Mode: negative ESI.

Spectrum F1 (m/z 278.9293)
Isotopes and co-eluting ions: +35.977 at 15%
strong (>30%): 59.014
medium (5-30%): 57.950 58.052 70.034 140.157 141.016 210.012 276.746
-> Probably not a sample metabolite as such: salt cluster ion, C4H6O8ClNaK-. Observed at 10.6 min. Energy setting: 35.

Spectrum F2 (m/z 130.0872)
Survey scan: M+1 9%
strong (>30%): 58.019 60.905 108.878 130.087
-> Ion formula probably C6H12NO2-. This scan alone may not settle the call. Much of the strong signal is not assigned to this ion. Observed at 10.6 min. Energy setting: 35.

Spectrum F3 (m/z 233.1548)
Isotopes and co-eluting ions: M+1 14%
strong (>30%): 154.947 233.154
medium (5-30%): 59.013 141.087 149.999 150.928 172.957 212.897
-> Ion formula probably C15H21O2-. This scan alone may not settle the call. Observed at 10.6 min. Energy setting: 35.

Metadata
Organism or sample type: Vibrio cholerae
Mass spectrometer: Thermo Fusion Orbitrap
This injection: method: hilic neg; strain: N16961 background; material: bacterial cells; factor: mutanat; sample source: Bacterial origin
Study: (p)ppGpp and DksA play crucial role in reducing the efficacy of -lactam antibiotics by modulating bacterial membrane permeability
